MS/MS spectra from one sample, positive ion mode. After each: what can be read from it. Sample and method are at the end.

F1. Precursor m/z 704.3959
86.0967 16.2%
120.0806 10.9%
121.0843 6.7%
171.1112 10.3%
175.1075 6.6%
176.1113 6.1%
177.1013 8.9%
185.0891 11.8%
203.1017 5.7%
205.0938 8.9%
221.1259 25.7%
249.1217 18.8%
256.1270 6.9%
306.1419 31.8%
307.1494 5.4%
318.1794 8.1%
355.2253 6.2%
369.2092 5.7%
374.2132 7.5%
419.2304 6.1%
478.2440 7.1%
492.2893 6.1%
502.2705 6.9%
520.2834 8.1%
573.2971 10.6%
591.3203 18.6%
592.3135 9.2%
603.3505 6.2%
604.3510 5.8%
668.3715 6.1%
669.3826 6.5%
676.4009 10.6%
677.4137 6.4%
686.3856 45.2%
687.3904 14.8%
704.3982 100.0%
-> C34H54N7O9+; most likely C34H53N7O9 as [M+H]+. No structure assigned. Estimated probability 0.86. It comes off at 4.4 min.
Peaks:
- 86.0967 C5H12N+
- 120.0806 C8H10N+
- 171.1112 C8H15N2O2+
- 175.1075 C7H15N2O3+
- 177.1013 C10H13N2O+
- 249.1217 C13H17N2O3+
- 256.1270 C11H18N3O4+
- 318.1794 C17H24N3O3+
- 478.2440 C25H36NO8+
- 573.2971 C28H41N6O7+ loss of C6H13NO2
- 592.3135 C32H42N5O6+ loss of C2H12N2O3
- 603.3505 C30H47N6O7+ loss of C4H7NO2
- 668.3715 C34H50N7O7+ loss of 2 H2O
- 676.4009 C33H54N7O8+ loss of CO
- 686.3856 C34H52N7O8+ loss of H2O
- 704.3982 C34H54N7O9+ precursor

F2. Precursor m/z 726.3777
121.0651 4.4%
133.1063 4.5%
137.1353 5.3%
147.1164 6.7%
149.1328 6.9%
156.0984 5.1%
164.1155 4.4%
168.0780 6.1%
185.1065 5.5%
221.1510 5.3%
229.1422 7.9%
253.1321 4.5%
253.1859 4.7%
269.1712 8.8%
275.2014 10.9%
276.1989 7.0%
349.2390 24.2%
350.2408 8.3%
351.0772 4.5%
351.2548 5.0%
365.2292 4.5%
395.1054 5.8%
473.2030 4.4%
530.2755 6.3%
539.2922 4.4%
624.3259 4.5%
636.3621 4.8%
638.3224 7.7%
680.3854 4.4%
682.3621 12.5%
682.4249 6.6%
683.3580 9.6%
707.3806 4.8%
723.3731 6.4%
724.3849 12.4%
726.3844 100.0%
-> C34H53N7NaO9+; most likely C34H53N7O9 as [M+Na]+. No structure assigned. This scan alone may not settle the call. Estimated probability 0.72. It comes off at 4.5 min.
Peaks:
- 121.0651 C8H9O+
- 147.1164 C11H15+
- 149.1328 C11H17+
- 164.1155 C7H15N3Na+
- 168.0780 C10H11NNa+
- 185.1065 C12H13N2+
- 275.2014 C18H27O2+
- 726.3844 C34H53N7NaO9+ precursor

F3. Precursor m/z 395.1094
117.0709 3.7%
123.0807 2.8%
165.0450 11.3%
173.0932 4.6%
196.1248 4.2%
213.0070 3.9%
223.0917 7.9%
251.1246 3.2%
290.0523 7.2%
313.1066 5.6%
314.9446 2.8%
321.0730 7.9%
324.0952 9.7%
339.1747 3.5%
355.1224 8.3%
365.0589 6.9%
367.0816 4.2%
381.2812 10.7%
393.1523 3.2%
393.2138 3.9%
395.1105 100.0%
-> Ion formula probably C20H20NaO7+. This scan alone may not settle the call. It comes off at 4.5 min.

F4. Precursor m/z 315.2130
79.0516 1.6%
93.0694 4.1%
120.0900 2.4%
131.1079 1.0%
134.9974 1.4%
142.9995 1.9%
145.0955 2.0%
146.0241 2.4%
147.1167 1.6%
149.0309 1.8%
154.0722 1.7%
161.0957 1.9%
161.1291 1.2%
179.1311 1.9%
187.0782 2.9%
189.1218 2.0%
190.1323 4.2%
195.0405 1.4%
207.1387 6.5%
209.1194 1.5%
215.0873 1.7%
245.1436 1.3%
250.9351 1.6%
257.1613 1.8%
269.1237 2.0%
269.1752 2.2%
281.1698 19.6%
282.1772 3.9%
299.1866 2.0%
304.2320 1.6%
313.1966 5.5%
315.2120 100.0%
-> The ion is C15H32NaO5+. Another ion of the same compound would help confirm this. It comes off at 4.6 min.

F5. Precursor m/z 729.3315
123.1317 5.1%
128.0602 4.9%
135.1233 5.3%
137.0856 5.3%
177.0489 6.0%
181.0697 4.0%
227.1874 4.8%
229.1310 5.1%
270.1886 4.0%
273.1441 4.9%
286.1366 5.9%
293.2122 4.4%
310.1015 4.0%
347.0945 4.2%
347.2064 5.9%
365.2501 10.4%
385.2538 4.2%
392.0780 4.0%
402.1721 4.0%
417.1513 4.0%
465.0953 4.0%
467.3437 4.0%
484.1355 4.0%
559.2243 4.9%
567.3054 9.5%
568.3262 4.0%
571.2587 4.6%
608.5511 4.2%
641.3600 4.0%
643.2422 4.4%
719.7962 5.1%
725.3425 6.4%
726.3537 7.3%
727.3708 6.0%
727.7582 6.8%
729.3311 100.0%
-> Ion formula probably C33H54NaO16+. Another ion of the same compound would help confirm this. It comes off at 4.6 min.

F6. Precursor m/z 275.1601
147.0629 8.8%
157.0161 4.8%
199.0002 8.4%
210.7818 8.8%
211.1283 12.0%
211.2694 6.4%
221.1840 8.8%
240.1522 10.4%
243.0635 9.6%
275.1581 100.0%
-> The ion is C15H24NaO3+. Another ion of the same compound would help confirm this. It comes off at 4.6 min.

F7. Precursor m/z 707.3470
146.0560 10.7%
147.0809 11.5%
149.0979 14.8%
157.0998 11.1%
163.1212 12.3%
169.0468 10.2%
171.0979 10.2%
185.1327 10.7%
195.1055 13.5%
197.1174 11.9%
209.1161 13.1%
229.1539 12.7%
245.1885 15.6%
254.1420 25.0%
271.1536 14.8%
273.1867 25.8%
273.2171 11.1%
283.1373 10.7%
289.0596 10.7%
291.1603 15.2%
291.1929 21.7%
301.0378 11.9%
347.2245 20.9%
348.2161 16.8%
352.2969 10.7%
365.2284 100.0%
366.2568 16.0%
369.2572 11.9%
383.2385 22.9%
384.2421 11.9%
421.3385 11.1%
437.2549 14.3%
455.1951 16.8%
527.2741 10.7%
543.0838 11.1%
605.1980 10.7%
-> Ion formula probably C33H55O16+. This scan alone may not settle the call. Estimated probability 0.69. It comes off at 4.7 min.
Peaks:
- 147.0809 C10H11O+
- 157.0998 C12H13+
- 185.1327 C14H17+
- 197.1174 C11H17O3+
- 209.1161 C12H17O3+
- 245.1885 C17H25O+
- 271.1536 C14H23O5+
- 283.1373 C11H23O8+
- 291.1603 C17H23O4+
- 291.1929 C18H27O3+
- 301.0378 C8H13O12+
- 369.2572 C28H33+
- 383.2385 C21H35O6+
- 437.2549 C24H37O7+

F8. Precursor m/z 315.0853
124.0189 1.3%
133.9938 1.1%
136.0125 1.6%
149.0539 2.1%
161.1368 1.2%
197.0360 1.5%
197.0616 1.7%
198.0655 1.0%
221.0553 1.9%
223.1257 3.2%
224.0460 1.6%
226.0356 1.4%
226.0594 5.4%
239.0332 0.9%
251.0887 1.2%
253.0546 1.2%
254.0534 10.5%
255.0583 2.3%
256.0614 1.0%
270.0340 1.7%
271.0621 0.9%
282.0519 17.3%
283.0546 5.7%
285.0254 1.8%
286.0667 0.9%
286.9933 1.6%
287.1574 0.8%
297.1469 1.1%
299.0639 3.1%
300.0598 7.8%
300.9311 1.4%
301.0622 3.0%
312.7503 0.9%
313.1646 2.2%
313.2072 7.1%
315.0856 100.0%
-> C17H15O6+; most likely C17H14O6 as [M+H]+. No structure assigned. It comes off at 4.7 min.

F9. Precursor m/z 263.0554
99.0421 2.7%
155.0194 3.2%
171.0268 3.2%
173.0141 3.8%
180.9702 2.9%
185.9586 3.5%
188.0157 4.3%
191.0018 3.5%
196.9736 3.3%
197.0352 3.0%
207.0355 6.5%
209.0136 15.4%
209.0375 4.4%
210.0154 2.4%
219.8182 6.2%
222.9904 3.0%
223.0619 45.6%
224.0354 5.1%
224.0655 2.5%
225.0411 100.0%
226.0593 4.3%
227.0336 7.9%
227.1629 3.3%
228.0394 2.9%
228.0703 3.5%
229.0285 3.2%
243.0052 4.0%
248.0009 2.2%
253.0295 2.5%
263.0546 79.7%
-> Likely siloxane background ion. Estimated probability 0.95. It comes off at 4.8 min.

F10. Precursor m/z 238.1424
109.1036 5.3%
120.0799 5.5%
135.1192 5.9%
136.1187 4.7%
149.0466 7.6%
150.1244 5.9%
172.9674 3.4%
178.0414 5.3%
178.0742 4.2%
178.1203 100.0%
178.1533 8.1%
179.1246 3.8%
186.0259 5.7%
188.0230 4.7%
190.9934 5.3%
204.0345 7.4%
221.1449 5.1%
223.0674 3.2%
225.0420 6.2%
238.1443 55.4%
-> C13H20NO3+; most likely C13H19NO3 as [M+H]+. No structure assigned. This scan alone may not settle the call. Estimated probability 0.79. It comes off at 4.8 min.
Peaks:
- 120.0799 C8H10N+ loss of C5H10O3
- 178.1203 C11H16NO+ loss of C2H4O2
- 238.1443 C13H20NO3+ precursor

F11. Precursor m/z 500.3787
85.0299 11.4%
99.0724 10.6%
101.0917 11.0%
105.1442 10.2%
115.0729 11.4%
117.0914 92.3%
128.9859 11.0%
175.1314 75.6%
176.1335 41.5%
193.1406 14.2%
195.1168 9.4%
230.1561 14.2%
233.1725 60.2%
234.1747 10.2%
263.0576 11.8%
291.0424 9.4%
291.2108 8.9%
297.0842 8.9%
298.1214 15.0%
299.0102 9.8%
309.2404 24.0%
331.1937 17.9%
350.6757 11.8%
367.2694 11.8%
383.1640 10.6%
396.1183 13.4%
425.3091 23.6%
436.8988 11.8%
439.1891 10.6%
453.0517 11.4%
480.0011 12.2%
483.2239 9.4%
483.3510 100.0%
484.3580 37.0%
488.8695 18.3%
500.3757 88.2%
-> [M+NH4]+ of C24H50O9, probably PPG (8), CC(O)COC(C)COC(C)COC(C)COC(C)COC(C)COC(C)COC(C)CO. Estimated probability 0.79. It comes off at 4.8 min.
Chance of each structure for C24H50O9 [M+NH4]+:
- PPG (8), CC(O)COC(C)COC(C)COC(C)COC(C)COC(C)COC(C)COC(C)CO: 0.79
- something else: 0.21
Peaks:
- 117.0914 C6H13O2+
- 175.1314 C9H19O3+
- 195.1168 C15H15+
- 233.1725 C12H25O4+
- 367.2694 C18H39O7+ loss of C6H15NO2
- 425.3091 C21H45O8+ loss of C3H9NO
- 483.3510 C24H51O9+ loss of NH3
- 500.3757 C24H54NO9+ precursor

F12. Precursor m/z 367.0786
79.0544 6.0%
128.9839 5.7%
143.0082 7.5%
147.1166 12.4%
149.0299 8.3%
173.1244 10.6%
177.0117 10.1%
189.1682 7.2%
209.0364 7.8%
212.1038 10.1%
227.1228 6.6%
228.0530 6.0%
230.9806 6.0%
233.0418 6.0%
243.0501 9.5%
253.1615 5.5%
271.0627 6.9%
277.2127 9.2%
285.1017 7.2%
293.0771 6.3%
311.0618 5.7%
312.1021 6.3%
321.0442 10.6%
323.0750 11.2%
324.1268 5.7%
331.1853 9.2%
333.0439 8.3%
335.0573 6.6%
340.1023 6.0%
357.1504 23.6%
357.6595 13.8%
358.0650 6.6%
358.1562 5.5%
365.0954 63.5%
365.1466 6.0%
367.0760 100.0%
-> Ion formula probably C18H16NaO7+. This scan alone may not settle the call. Much of the strong signal is not assigned to this ion. It comes off at 4.9 min.

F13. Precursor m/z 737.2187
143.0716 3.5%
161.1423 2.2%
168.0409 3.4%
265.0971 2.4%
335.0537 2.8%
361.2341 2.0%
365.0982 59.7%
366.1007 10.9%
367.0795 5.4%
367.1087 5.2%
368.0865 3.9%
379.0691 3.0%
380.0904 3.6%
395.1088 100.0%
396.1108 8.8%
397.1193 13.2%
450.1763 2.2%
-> Ion formula probably C32H42NaO18+. This scan alone may not settle the call. Estimated probability 0.79. It comes off at 4.9 min.

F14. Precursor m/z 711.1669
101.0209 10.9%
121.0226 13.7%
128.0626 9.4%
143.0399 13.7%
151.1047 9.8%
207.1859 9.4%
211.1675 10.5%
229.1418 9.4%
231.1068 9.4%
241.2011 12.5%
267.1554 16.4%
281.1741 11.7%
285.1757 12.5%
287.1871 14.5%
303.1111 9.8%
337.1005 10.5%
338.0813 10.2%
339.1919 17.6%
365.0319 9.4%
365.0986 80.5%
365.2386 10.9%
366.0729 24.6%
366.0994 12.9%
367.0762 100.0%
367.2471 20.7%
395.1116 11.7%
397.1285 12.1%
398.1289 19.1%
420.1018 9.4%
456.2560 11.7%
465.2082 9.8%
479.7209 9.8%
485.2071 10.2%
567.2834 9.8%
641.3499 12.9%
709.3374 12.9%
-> Ion formula probably C36H32NaO14+. This scan alone may not settle the call. Estimated probability 0.81. It comes off at 4.9 min.
Peaks:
- 101.0209 C2H6NaO3+
- 465.2082 C31H29O4+

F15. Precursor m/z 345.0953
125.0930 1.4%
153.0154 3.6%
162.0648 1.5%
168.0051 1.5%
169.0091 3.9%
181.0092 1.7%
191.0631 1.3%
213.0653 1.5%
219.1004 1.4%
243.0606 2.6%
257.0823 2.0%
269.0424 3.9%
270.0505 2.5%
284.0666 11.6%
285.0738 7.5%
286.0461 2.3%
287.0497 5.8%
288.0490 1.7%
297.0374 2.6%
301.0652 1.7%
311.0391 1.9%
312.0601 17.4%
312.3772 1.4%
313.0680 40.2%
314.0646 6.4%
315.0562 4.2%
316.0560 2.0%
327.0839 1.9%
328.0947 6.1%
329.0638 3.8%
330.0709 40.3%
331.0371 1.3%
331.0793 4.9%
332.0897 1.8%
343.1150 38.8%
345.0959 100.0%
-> Tentatively Eupatorin, COc1ccc(-c2cc(=O)c3c(O)c(OC)c(OC)cc3o2)cc1O (C18H16O7, [M+H]+). Estimated probability 0.58. It comes off at 4.9 min.
Chance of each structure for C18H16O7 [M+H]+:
- Eupatorin, COc1ccc(-c2cc(=O)c3c(O)c(OC)c(OC)cc3o2)cc1O: 0.58
- Cirsilineol, COc1cc(-c2cc(=O)c3c(O)c(OC)c(OC)cc3o2)ccc1O: 0.09
- something else: 0.33
Peaks:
- 257.0823 C15H13O4+ loss of C3H4O3
- 269.0424 C15H9O5+ loss of C3H8O2
- 285.0738 C16H13O5+ loss of C2H4O2
- 297.0374 C16H9O6+ loss of C2H8O
- 313.0680 C17H13O6+ loss of CH4O
- 327.0839 C18H15O6+ loss of H2O
- 329.0638 C17H13O7+ loss of CH4
- 331.0793 C17H15O7+ loss of CH2
- 345.0959 C18H17O7+ precursor

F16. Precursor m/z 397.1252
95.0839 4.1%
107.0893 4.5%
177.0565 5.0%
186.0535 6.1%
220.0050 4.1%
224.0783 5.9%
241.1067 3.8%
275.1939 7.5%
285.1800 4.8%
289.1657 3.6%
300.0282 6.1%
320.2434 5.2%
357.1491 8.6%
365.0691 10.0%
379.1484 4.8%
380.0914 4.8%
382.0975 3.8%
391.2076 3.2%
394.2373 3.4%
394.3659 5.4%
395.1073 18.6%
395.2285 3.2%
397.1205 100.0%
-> Ion formula probably C20H22NaO7+. This scan alone may not settle the call. It comes off at 4.9 min.

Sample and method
Organism: Citrus sinensis
MS platform: maXis 4G
Run details: material: leaf; extract: ethanol (100%)
Study: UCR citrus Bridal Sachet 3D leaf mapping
